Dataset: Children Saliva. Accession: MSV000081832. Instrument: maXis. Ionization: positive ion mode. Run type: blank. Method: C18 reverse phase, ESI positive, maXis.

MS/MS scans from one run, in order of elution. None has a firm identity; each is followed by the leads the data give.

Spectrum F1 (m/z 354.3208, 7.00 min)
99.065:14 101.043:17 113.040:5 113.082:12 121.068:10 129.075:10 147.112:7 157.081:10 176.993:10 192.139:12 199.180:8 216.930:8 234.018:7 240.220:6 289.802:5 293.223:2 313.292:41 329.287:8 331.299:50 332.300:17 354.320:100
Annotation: Low-mass fragments fit 147.112 C6H15N2O2+, 99.065 C3H7N4+.

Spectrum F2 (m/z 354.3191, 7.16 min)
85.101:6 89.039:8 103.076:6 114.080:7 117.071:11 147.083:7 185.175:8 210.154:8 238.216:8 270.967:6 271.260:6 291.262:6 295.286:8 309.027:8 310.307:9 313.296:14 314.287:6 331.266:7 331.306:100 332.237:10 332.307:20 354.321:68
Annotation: Low-mass fragments fit 117.071 C9H9+, 89.039 C7H5+, 85.101 C6H13+.

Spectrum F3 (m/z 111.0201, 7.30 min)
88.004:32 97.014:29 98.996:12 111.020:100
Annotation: Best ion formula, uncertain: C2H8O3P+. This scan alone may not settle the call.

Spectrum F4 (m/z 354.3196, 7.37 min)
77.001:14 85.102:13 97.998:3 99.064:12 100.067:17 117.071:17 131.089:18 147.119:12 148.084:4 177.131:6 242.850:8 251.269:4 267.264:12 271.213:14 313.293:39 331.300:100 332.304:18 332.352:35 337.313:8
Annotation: Low-mass fragments fit 117.071 C9H9+, 85.102 C6H13+.

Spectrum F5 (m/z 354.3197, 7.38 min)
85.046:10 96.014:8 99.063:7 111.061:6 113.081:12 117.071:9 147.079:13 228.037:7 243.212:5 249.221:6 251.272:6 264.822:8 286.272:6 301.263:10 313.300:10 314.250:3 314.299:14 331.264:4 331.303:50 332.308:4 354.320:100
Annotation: Low-mass fragments fit 117.071 C9H9+, 113.081 C4H9N4+.

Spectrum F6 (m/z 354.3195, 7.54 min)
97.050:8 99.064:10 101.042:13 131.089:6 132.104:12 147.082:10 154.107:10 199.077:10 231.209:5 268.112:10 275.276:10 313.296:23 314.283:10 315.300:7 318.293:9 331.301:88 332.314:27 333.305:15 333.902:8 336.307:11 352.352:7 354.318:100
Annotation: Neutral losses: H2O to 336.307. Low-mass fragments fit 97.050 C3H5N4+.

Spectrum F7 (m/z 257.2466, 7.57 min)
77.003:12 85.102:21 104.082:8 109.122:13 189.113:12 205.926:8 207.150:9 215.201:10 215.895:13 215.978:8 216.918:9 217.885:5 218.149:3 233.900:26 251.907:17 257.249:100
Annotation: Best ion formula, uncertain: C16H33O2+. This scan alone may not settle the call.

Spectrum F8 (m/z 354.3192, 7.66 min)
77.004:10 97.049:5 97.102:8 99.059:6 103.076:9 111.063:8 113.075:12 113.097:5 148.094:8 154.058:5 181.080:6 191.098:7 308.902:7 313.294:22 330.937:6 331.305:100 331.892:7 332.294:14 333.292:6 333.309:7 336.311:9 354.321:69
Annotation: Low-mass fragments fit 113.097 C7H13O+, 103.076 C5H11O2+, 97.102 C7H13+.

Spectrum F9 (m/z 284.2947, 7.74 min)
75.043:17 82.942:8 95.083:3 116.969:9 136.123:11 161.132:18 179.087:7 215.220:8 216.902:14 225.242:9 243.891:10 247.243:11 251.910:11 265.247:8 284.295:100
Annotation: Best ion formula, uncertain: C18H38NO+.

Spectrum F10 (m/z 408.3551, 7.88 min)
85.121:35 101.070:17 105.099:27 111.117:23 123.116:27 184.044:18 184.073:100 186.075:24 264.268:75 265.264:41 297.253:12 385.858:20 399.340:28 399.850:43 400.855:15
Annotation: Low-mass fragments fit 123.116 C9H15+, 111.117 C8H15+, 101.070 C4H9N2O+.

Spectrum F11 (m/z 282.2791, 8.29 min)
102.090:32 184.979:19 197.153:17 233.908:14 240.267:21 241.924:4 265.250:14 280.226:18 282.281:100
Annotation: Best ion formula, uncertain: C18H36NO+. This scan alone may not settle the call.

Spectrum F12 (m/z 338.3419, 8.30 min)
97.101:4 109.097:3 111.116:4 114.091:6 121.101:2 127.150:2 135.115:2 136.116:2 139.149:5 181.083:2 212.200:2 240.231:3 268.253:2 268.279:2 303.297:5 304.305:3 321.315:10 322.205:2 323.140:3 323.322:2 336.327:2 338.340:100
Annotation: Tentatively the lipid FA 22:1 amide (C22H43NO, [M+H]+).

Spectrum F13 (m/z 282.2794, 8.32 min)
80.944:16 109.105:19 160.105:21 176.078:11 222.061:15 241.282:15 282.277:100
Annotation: Best ion formula, uncertain: C18H36NO+.

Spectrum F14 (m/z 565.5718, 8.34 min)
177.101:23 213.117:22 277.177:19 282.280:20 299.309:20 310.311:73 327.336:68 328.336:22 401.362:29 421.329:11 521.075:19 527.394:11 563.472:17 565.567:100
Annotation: The ion is C36H73N2O2+. This scan alone may not settle the call.

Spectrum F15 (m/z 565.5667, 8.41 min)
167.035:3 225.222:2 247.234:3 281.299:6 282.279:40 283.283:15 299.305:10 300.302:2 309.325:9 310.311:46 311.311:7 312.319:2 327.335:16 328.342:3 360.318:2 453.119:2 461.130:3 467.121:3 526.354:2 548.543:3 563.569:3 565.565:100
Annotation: Likely N-[2-(hexadecanoylamino)ethyl]octadecanamide, CCCCCCCCCCCCCCCCCC(=O)NCCNC(=O)CCCCCCCCCCCCCCC or a close isomer (C36H72N2O2, [M+H]+).
Annotated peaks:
225.222: C15H29O+
282.279: C18H36NO+
299.305: C18H39N2O+
309.325: C20H41N2+
310.311: C20H40NO+
327.335: C20H43N2O+
548.543: C36H70NO2+ loss of NH3
565.565: C36H73N2O2+ precursor
Candidates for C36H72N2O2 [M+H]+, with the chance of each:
N-[2-(hexadecanoylamino)ethyl]octadecanamide, CCCCCCCCCCCCCCCCCC(=O)NCCNC(=O)CCCCCCCCCCCCCCC: 71%
not listed: 29%

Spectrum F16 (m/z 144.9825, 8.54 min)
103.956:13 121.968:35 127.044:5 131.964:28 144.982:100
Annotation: Reads as iron adduct ion (FeC3H7NO2+).

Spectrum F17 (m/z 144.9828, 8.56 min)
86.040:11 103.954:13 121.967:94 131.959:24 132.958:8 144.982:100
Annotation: Reads as inorganic or metal-containing ion.

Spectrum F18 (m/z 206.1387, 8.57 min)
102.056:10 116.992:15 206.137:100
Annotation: Best ion formula, uncertain: C9H20NO4+. This scan alone may not settle the call.

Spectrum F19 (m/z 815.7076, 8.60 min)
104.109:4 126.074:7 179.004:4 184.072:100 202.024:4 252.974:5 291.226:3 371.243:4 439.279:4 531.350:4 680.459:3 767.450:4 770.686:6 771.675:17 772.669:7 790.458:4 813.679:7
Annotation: Likely the lipid SM 42:1;O2 (C47H95N2O6P, [M+H]+). This scan alone may not settle the call.
Annotated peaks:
184.072: C5H15NO4P+
771.675: C45H92N2O5P+ loss of C2H4O

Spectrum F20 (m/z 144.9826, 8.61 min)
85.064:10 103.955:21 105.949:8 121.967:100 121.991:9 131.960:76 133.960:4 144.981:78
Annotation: Reads as inorganic or metal-containing ion.

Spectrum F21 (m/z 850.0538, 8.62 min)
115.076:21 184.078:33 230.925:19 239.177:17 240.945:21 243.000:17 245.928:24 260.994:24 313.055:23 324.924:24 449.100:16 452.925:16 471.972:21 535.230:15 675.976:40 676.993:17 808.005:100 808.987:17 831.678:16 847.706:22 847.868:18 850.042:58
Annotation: Neutral losses: C3H6 to 808.005. Low-mass fragments fit 115.076 C6H11O2+.

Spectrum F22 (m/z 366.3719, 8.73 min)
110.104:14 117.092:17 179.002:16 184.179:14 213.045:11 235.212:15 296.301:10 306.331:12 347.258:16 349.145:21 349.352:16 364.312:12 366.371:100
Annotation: Best ion formula, uncertain: C24H48NO+. This scan alone may not settle the call. Much of the strong signal is not assigned to this ion.
